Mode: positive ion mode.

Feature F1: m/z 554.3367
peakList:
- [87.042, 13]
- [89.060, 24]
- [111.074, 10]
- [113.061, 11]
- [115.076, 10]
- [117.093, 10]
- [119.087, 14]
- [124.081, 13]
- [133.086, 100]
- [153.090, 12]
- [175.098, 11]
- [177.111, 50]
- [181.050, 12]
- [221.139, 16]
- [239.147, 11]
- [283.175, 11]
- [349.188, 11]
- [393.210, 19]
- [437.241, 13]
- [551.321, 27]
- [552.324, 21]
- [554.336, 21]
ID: Fragments with one fitting formula: 115.076 C6H11O2+, 113.061 C6H9O2+, 89.060 C4H9O2+. tR 3.9 min.

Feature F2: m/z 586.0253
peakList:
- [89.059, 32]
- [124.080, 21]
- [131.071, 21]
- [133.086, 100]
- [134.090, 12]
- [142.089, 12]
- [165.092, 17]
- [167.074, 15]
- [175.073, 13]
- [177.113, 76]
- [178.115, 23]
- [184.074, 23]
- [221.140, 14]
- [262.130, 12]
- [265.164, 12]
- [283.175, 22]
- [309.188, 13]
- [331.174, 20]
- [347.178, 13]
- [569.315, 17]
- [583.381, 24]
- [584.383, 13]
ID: Fragments with one fitting formula: 165.092 C10H13O2+, 131.071 C6H11O3+, 89.059 C4H9O2+. tR 3.9 min.

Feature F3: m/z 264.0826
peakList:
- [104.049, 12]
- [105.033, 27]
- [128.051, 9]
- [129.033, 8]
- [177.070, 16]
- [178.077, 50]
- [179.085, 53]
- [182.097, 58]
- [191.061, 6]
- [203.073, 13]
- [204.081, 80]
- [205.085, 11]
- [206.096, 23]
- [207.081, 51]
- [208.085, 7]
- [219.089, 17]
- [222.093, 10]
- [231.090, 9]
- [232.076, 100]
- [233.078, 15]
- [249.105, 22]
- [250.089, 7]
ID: Fragments with one fitting formula: 104.049 C7H6N+. tR 4.1 min.

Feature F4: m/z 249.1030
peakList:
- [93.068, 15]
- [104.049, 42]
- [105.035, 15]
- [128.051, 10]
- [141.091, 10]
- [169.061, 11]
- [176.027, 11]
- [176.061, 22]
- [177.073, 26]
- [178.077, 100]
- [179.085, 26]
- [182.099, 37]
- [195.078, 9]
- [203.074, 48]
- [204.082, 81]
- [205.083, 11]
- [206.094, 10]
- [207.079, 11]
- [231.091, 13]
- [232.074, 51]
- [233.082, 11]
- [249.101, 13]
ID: Precursor loses CH3NO to 204.082. Fragments with one fitting formula: 104.049 C7H6N+. tR 4.1 min.

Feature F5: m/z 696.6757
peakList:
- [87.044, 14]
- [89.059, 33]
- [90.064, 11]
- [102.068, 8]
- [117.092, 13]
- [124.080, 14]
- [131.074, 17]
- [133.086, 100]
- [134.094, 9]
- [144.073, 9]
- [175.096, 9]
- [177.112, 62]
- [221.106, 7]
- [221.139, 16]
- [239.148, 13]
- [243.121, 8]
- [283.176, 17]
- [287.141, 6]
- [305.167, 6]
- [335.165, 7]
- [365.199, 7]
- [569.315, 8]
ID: Fragments with one fitting formula: 133.086 C6H13O3+, 117.092 C6H13O2+, 89.059 C4H9O2+, 87.044 C4H7O2+. tR 4.2 min.

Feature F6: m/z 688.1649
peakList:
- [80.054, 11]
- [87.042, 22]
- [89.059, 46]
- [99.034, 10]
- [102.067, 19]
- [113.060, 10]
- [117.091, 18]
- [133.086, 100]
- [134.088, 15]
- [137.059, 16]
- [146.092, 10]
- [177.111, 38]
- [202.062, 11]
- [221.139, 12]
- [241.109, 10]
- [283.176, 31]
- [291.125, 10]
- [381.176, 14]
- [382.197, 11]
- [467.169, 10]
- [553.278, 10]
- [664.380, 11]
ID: Fragments with one fitting formula: 146.092 C5H12N3O2+, 113.060 C6H9O2+, 89.059 C4H9O2+. tR 4.3 min.

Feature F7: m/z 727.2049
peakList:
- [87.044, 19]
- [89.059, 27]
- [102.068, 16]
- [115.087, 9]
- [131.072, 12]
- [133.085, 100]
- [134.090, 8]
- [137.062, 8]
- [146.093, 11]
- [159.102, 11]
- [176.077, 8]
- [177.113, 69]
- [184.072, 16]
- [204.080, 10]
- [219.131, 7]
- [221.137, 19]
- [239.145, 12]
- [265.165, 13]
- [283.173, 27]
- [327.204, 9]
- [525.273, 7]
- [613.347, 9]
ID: Fragments with one fitting formula: 159.102 C8H15O3+, 115.087 C5H11N2O+, 89.059 C4H9O2+, 87.044 C4H7O2+. tR 4.3 min.

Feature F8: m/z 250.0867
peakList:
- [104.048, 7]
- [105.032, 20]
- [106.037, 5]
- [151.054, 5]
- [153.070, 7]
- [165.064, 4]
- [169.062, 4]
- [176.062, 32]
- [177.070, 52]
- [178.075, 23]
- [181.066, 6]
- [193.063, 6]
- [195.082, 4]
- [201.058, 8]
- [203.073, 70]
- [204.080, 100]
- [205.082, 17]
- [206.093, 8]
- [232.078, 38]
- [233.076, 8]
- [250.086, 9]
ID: Assigned ions: 204.080 C15H10N+, 177.070 C14H9+. Likely 2-Cyano-3,3-diphenylacrylic acid, N#CC(C(=O)O)=C(c1ccccc1)c1ccccc1 (C16H11NO2, [M+H]+). Likely class: Benzene and substituted derivatives. tR 4.3 min.
Candidates for C16H11NO2 [M+H]+, with the chance of each: 2-Cyano-3,3-diphenylacrylic acid, N#CC(C(=O)O)=C(c1ccccc1)c1ccccc1 (0.89) | none of these (0.11)

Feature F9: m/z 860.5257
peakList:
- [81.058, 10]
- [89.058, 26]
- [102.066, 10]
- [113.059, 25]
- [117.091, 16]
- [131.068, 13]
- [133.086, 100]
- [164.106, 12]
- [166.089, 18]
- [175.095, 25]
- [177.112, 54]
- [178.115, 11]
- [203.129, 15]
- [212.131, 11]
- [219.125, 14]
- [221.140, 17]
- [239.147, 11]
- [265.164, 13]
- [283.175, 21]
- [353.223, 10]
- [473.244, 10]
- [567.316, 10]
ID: Fragments with one fitting formula: 102.066 C3H8N3O+. tR 4.4 min.

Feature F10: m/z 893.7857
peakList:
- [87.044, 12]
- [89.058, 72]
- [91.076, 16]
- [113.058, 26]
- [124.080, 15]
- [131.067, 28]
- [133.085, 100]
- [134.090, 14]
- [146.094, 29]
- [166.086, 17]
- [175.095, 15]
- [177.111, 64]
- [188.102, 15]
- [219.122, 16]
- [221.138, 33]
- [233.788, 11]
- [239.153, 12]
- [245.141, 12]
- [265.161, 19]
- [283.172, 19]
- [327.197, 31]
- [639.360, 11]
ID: Fragments with one fitting formula: 91.076 C4H11O2+, 87.044 C4H7O2+. tR 4.4 min.

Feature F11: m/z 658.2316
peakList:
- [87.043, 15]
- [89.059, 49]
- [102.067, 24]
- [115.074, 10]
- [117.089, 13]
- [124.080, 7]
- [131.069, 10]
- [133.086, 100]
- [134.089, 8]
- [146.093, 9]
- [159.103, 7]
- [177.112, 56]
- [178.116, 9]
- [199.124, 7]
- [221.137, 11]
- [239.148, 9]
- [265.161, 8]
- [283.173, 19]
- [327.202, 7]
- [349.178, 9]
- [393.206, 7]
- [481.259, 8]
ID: Fragments with one fitting formula: 159.103 C8H15O3+, 89.059 C4H9O2+, 87.043 C4H7O2+. tR 4.5 min.

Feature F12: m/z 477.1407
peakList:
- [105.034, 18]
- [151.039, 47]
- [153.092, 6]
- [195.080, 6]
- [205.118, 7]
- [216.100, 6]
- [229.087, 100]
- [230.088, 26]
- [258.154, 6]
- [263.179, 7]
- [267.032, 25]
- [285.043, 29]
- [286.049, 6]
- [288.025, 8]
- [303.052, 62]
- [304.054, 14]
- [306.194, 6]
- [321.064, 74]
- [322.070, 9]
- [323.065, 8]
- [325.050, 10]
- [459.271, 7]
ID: Not annotated. tR 5.4 min.

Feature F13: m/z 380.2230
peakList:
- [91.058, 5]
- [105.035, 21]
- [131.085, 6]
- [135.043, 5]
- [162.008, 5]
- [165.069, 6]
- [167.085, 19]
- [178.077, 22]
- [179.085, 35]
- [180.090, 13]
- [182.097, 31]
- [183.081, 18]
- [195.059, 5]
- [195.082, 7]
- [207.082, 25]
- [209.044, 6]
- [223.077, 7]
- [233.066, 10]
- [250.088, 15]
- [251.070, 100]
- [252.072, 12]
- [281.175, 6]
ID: Assigned ions: 251.070 C16H11O3+, 182.097 C13H12N+, 179.085 C14H11+. Ion formula probably C24H30NO3+. tR 6.1 min.

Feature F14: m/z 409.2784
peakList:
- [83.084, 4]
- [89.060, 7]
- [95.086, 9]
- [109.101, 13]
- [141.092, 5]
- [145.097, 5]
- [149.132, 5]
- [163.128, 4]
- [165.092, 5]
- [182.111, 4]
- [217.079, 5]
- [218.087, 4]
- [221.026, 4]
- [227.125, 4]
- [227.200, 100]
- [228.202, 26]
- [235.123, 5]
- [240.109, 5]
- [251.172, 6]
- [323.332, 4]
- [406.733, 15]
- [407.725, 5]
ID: Fragments with one fitting formula: 109.101 C8H13+, 95.086 C7H11+, 89.060 C4H9O2+. tR 6.2 min.

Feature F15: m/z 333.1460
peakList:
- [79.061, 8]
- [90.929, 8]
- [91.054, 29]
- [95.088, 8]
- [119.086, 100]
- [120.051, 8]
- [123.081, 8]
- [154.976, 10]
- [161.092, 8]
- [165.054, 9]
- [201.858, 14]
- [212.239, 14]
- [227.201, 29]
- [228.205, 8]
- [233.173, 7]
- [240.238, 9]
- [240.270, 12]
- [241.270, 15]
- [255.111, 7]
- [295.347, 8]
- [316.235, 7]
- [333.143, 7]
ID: Ion formula probably C20H22NaO3+. This ion alone may not settle the call. tR 6.3 min.

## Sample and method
Source: Homo sapiens
Mass spectrometer: maXis
Study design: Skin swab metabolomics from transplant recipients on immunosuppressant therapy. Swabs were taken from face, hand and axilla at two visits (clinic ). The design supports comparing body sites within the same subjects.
Side: Right
Clinical group: transplant recipients, chronic illness
Method: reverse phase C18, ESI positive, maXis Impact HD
Material: face skin swab
Extract: methanol 100%
Treatment: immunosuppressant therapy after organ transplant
Time: lab visit
Title: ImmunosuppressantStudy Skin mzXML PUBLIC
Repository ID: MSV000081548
